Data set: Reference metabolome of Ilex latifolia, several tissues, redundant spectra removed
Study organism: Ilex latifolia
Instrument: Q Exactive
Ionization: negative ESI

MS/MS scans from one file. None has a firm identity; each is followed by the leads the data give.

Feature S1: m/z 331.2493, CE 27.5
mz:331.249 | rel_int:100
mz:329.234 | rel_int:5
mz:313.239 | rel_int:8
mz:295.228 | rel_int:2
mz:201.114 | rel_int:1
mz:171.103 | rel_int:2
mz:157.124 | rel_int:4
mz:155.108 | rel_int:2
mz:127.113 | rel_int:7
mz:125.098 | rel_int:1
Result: C18H35O5-; most likely C18H36O5 as [M-H]-. No structure assigned. Class: Fatty Acyls.
Chance of each structure for C18H36O5 [M-H]-: Isophloionolic acid, O=C(O)CCCCCCCC(O)C(O)CCCCCCCCO (30%) | 9,10,11-trihydroxyoctadecanoic acid, CCCCCCCC(O)C(O)C(O)CCCCCCCC(=O)O (19%) | 9,10,13-trihydroxystearic acid, CCCCCC(O)CCC(O)C(O)CCCCCCCC(=O)O (3%) | not listed (48%)
Annotated peaks: 125.098 C8H13O- | 127.113 C8H15O- | 155.108 C9H15O2- | 157.124 C9H17O2- | 171.103 C9H15O3- | 201.114 C10H17O4- | 295.228 C18H31O3- (2 H2O lost) | 313.239 C18H33O4- (H2O lost) | 331.249 C18H35O5- (precursor)

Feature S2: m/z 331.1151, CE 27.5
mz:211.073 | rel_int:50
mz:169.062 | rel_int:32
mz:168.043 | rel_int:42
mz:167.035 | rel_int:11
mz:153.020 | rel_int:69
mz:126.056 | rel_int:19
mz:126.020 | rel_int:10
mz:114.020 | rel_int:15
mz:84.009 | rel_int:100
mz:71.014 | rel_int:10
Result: Mass differences fit C6H10O5 to 169.062. Formula candidates: C13H19N2O8- 0.61. Assuming C13H19N2O8-: assigned ions: 211.073 C9H11N2O4-, 169.062 C7H9N2O3-, 167.035 C8H7O4-, 153.020 C7H5O4-, 126.056 C6H8NO2-, 126.020 C5H4NO3-, 114.020 C4H4NO3-, 84.009 C3H2NO2-, 71.014 C3H3O2-.

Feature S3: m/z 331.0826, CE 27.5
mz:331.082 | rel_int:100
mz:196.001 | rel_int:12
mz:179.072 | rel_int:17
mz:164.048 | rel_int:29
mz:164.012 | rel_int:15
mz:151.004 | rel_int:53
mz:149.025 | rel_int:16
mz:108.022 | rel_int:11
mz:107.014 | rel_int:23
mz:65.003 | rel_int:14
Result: [M-H]- of C17H16O7; a weak lead is COc1cc(C2CC(=O)c3c(O)cc(O)cc3O2)cc(OC)c1O or something close to it. Class: Flavonoids.
Chance of each structure for C17H16O7 [M-H]-: COc1cc(C2CC(=O)c3c(O)cc(O)cc3O2)cc(OC)c1O (41%) | COc1cc(O)cc(OC)c1C1CC(=O)c2c(O)cc(O)cc2O1 (in silico) (8%) | COc1cc(C2CC(=O)c3c(O)cc(O)cc3O2)cc(O)c1OC (6%) | not listed (45%)
Annotated peaks: 65.003 C4HO- | 108.022 C6H4O2-• | 149.025 C8H5O3- | 164.048 C9H8O3-• | 179.072 C10H11O3- | 331.082 C17H15O7- (precursor)

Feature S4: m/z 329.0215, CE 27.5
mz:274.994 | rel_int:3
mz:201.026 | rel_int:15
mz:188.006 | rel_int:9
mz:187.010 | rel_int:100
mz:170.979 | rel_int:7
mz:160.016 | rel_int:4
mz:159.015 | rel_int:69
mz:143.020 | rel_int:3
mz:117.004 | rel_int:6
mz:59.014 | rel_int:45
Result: Low-mass fragments fit 59.014 C2H3O2-. Formula candidates: C8H14N2O8PS- 0.23.

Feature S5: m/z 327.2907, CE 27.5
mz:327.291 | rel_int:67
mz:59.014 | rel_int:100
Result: Tentatively the lipid FA 20:0;O (C20H40O3, [M-H]-).
Annotated peaks: 59.014 C2H3O2- | 327.291 C20H39O3- (precursor)

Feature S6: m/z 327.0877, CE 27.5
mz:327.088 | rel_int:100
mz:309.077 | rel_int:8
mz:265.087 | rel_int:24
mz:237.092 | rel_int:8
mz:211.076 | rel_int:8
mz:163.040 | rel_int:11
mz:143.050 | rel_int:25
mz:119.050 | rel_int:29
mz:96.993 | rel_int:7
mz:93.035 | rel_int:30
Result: [M-H]- of C18H16O6; a weak lead is 2,4-bis(4-hydroxyphenyl)cyclobutane-1,3-dicarboxylic acid, O=C(O)C1C(c2ccc(O)cc2)C(C(=O)O)C1c1ccc(O)cc1 or something close to it.
Chance of each structure for C18H16O6 [M-H]-: 2,4-bis(4-hydroxyphenyl)cyclobutane-1,3-dicarboxylic acid, O=C(O)C1C(c2ccc(O)cc2)C(C(=O)O)C1c1ccc(O)cc1 (38%) | O=C(O)C1C(C(=O)O)C(c2ccc(O)cc2)C1c1ccc(O)cc1 (10%) | 2,4-bis(2-hydroxyphenyl)cyclobutane-1,3-dicarboxylic acid, O=C(O)C1C(c2ccccc2O)C(C(=O)O)C1c1ccccc1O (3%) | not listed (49%)
Annotated peaks: 93.035 C6H5O- | 96.993 C4HO3- | 119.050 C8H7O- | 143.050 C10H7O- | 163.040 C9H7O3- | 211.076 C14H11O2- | 237.092 C16H13O2- (C2H2O4 lost) | 265.087 C17H13O3- (CH2O3 lost) | 309.077 C18H13O5- (H2O lost) | 327.088 C18H15O6- (precursor)

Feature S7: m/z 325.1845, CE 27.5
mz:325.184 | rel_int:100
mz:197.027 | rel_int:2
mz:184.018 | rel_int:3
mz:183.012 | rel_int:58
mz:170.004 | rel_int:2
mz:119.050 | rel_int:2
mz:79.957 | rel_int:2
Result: [M-H]- of C18H30O3S; a weak lead is 4-dodecan-6-ylbenzenesulfonic acid, CCCCCCC(CCCCC)c1ccc(S(=O)(=O)O)cc1 or something close to it. Class: Benzene and substituted derivatives.
Chance of each structure for C18H30O3S [M-H]-: 4-dodecan-3-ylbenzenesulfonic acid, CCCCCCCCCC(CC)c1ccc(S(=O)(=O)O)cc1 (30%) | 4-dodecan-2-ylbenzenesulfonic acid, CCCCCCCCCCC(C)c1ccc(S(=O)(=O)O)cc1 (9%) | 4-dodecan-6-ylbenzenesulfonic acid, CCCCCCC(CCCCC)c1ccc(S(=O)(=O)O)cc1 (3%) | 4-(4,6,8-trimethylnonan-3-yl)benzenesulfonic acid, CCC(c1ccc(S(=O)(=O)O)cc1)C(C)CC(C)CC(C)C (3%) | not listed (55%)
Annotated peaks: 183.012 C8H7O3S- | 325.184 C18H29O3S- (precursor)

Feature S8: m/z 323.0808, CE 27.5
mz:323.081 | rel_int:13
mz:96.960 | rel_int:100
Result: C12H19O8S-; most likely C12H20O8S as [M-H]-. No structure assigned.
Annotated peaks: 96.960 HO4S- | 323.081 C12H19O8S- (precursor)

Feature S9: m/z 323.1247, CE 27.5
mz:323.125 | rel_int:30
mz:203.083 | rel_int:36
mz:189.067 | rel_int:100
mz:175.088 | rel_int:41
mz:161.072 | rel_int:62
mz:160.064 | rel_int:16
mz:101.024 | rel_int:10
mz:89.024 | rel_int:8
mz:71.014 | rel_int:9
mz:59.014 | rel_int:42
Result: [M-H]- of C15H20N2O6, probably Quinoxalinedione + 2Methyl +, Cc1cc2[nH]c(=O)c(=O)n(CC(O)C(O)C(O)CO)c2cc1C. Class: Diazanaphthalenes.
Chance of each structure for C15H20N2O6 [M-H]-: Quinoxalinedione + 2Methyl +, Cc1cc2[nH]c(=O)c(=O)n(CC(O)C(O)C(O)CO)c2cc1C (83%) | not listed (17%)
Annotated peaks: 59.014 C2H3O2- | 71.014 C3H3O2- | 89.024 C3H5O3- | 101.024 C4H5O3- | 160.064 C9H8N2O-• | 161.072 C9H9N2O- | 175.088 C10H11N2O- | 189.067 C10H9N2O2- (*n1c(=O)c(=O)[nH]c2cc(C)c(C)cc21) | 203.083 C11H11N2O2- (*Cn1c(=O)c(=O)[nH]c2cc(C)c(C)cc21) | 323.125 C15H19N2O6- (precursor)

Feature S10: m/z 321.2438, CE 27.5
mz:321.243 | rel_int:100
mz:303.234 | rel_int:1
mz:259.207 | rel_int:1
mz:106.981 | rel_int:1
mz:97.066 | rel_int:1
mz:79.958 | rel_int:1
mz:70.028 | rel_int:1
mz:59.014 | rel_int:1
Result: Composition C20H33O3-; not identified further.

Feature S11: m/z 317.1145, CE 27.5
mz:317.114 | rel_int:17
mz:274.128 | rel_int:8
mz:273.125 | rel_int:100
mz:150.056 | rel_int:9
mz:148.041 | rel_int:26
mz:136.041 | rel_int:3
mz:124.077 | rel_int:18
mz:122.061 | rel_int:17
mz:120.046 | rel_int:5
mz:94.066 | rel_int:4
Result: Mass differences fit CO2 to 273.125. Formula candidates: C16H17N2O5- 0.80. If right, neutral C16H18N2O5, [M-H]-. Assuming C16H17N2O5-: peaks explained: 273.125 C15H17N2O3-, 150.056 C8H8NO2-, 148.041 C8H6NO2-, 124.077 C7H10NO-, 122.061 C7H8NO-, 120.046 C7H6NO-, 94.066 C6H8N-. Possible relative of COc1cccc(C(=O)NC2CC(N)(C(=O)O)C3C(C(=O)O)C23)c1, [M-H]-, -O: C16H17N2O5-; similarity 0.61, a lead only.

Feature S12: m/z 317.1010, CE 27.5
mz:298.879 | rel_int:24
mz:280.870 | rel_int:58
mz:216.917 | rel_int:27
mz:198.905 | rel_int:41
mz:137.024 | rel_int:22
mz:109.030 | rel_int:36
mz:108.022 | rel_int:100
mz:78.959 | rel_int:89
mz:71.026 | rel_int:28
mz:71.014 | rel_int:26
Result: Low-mass fragments fit 109.030 C6H5O2-, 71.014 C3H3O2-.

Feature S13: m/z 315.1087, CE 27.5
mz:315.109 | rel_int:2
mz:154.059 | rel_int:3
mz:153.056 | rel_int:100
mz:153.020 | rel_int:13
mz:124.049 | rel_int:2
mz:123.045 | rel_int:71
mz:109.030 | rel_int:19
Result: [M-H]- of C14H20O8; a weak lead is Cimidahurinine, OCCc1ccc(O)c(OC2OC(CO)C(O)C(O)C2O)c1 or something close to it. Class: Organooxygen compounds.
Chance of each structure for C14H20O8 [M-H]-: 2-Hydroxy-4-(2-hydroxyethyl)phenyl-beta-D-glucopyranoside, OCCc1ccc(OC2OC(CO)C(O)C(O)C2O)c(O)c1 (10%) | Cimidahurinine, OCCc1ccc(O)c(OC2OC(CO)C(O)C(O)C2O)c1 (5%) | not listed (85%)
Annotated peaks: 109.030 C6H5O2- | 123.045 C7H7O2- | 153.020 C7H5O4- | 153.056 C8H9O3- | 315.109 C14H19O8- (precursor)

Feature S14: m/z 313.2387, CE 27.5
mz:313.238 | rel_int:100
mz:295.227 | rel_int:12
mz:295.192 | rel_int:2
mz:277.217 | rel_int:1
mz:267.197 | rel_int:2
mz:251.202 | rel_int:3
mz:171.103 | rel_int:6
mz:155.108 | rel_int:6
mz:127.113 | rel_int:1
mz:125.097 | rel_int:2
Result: Composition C18H33O4-; not identified further. Class: Fatty Acyls.
Annotated peaks: 125.097 C8H13O- | 127.113 C8H15O- | 155.108 C9H15O2- | 171.103 C9H15O3- | 251.202 C16H27O2- (C2H6O2 lost) | 267.197 C16H27O3- (C2H6O lost) | 277.217 C18H29O2- (2 H2O lost) | 313.238 C18H33O4- (precursor)

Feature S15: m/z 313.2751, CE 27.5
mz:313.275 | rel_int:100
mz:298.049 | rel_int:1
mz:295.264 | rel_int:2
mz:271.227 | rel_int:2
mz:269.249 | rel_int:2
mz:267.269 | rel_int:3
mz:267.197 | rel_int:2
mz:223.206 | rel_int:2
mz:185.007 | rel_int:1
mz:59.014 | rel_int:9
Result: Composition C19H37O3-; not identified further.
